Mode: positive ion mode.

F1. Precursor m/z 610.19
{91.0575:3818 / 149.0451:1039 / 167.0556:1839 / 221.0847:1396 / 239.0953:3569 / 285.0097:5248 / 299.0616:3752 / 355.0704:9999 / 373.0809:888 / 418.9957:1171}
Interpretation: Reads as siloxane background ion. Estimated probability 0.95. Retention 735 s.

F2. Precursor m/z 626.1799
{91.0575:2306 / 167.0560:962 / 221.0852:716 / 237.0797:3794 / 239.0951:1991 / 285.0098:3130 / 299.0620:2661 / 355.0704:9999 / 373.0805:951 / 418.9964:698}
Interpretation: Reads as siloxane background ion. Estimated probability 0.95. Retention 738 s.

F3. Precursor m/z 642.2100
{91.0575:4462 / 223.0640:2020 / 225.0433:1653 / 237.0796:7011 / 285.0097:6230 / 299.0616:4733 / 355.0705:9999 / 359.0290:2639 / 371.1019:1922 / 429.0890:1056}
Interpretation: Reads as siloxane background ion. Estimated probability 0.95. Retention 741 s.

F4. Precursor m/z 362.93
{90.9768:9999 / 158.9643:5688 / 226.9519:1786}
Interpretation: Reads as salt cluster ion (C2H9O10SNa6+). Estimated probability 0.97. Retention 744 s.

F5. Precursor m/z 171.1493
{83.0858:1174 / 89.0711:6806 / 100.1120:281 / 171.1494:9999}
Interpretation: Fragments with one fitting formula: 89.0711 C3H9N2O+, 83.0858 C6H11+. Retention 744 s.

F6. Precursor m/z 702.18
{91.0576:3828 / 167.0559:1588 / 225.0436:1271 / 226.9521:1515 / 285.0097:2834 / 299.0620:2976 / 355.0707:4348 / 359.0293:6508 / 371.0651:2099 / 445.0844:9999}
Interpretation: Reads as siloxane background ion. Estimated probability 0.95. Retention 749 s.

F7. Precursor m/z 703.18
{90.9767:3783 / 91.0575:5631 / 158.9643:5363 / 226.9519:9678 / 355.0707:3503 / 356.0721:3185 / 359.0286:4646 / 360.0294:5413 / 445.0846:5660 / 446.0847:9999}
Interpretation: No annotation. Retention 750 s.

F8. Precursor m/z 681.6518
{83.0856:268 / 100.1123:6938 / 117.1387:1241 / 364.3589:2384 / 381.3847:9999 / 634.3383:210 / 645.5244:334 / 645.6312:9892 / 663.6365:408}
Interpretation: Fragments with one fitting formula: 117.1387 C6H17N2+, 100.1123 C6H14N+. Retention 751 s.

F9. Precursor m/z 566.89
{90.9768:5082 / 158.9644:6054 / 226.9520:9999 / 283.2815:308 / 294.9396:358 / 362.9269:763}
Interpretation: Reads as inorganic or metal-containing ion. Estimated probability 0.80. Retention 752 s.

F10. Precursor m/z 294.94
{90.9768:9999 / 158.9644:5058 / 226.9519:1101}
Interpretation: Reads as inorganic or metal-containing ion. Estimated probability 0.80. Retention 753 s.

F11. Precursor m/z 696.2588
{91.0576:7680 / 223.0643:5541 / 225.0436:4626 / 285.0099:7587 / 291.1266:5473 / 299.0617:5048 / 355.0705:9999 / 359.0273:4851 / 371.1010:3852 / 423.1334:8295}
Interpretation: Reads as siloxane background ion. Estimated probability 0.95. Retention 755 s.

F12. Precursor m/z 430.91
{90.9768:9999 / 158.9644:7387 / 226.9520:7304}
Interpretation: Reads as inorganic or metal-containing ion. Estimated probability 0.80. Retention 756 s.

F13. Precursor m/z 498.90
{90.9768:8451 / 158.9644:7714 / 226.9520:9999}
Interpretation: Reads as salt cluster ion (C7H3O10F6Na6+). Estimated probability 0.96. Retention 762 s.

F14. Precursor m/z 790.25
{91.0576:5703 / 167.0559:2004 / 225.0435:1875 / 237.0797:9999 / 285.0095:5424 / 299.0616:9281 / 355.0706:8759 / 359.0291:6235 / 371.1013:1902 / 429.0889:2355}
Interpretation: Reads as siloxane background ion. Estimated probability 0.95. Retention 768 s.

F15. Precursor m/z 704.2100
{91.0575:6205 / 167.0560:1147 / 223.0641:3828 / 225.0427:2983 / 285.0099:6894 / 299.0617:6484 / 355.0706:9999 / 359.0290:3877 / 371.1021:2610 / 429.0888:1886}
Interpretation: Reads as siloxane background ion. Estimated probability 0.95. Retention 770 s.

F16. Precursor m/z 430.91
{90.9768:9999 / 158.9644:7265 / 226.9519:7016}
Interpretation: Reads as inorganic or metal-containing ion. Estimated probability 0.80. Retention 777 s.

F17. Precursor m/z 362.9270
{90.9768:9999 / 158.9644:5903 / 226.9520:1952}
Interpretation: Reads as inorganic or metal-containing ion. Estimated probability 0.80. Retention 778 s.

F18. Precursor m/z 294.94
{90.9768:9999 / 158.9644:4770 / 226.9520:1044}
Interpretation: Reads as inorganic or metal-containing ion. Estimated probability 0.80. Retention 783 s.

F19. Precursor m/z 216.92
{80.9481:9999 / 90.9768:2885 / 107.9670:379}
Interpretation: Reads as inorganic or metal-containing ion. This scan alone may not settle the call. Estimated probability 0.78. Retention 783 s.

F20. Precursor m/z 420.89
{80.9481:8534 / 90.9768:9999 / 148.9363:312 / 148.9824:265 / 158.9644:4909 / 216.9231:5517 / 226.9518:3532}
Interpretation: Reads as inorganic or metal-containing ion. Estimated probability 0.80. Retention 784 s.

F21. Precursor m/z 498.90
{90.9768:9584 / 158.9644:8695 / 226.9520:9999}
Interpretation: Reads as salt cluster ion (C7H3O10F6Na6+). Estimated probability 0.96. Retention 784 s.

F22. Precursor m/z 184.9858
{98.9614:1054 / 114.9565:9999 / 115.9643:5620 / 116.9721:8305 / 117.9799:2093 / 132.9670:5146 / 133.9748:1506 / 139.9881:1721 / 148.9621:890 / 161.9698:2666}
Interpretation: Reads as inorganic or metal-containing ion. Estimated probability 0.80. Retention 784 s.

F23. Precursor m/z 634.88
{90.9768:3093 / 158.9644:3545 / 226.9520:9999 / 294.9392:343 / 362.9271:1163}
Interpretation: Reads as inorganic or metal-containing ion. Estimated probability 0.80. Retention 785 s.

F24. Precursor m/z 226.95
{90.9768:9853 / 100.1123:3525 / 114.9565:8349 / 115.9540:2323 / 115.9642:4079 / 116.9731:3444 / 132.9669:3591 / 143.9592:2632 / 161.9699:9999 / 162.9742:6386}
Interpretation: Reads as inorganic or metal-containing ion. Estimated probability 0.80. Retention 785 s.

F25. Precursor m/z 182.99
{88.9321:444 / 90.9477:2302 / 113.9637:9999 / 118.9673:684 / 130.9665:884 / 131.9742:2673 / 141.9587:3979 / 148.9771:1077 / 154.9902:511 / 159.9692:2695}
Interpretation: Reads as inorganic or metal-containing ion. Estimated probability 0.80. Retention 786 s.

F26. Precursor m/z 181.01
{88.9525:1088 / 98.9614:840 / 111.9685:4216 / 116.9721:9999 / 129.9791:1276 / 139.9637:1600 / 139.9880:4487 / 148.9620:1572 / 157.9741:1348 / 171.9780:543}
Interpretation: Reads as inorganic or metal-containing ion. Estimated probability 0.80. Retention 786 s.

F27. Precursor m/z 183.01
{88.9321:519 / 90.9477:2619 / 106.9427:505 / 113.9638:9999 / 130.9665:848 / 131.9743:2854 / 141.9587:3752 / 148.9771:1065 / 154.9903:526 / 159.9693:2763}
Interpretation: Reads as inorganic or metal-containing ion. Estimated probability 0.80. Retention 786 s.

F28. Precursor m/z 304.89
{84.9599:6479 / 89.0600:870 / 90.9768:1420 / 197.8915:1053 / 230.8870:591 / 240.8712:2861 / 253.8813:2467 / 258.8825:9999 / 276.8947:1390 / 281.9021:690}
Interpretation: Reads as inorganic or metal-containing ion. Estimated probability 0.80. Retention 787 s.

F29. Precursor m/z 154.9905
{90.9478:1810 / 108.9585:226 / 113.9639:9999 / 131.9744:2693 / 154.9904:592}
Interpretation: Reads as inorganic or metal-containing ion. Estimated probability 0.80. Retention 787 s.

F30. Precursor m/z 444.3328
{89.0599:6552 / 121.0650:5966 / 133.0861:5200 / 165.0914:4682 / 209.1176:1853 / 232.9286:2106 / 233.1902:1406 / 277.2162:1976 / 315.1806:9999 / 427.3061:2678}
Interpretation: Fragments with one fitting formula: 133.0861 C6H13O3+, 121.0650 C8H9O+, 89.0599 C4H9O2+. Retention 788 s.

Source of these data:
Source given for the study: environmental samples
MS platform: Q Exactive
Preparation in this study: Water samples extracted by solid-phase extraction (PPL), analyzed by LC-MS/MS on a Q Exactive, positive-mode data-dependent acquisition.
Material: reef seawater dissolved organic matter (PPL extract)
Setting: coral reef, Moorea
Extract: solid-phase extraction (PPL)
Title: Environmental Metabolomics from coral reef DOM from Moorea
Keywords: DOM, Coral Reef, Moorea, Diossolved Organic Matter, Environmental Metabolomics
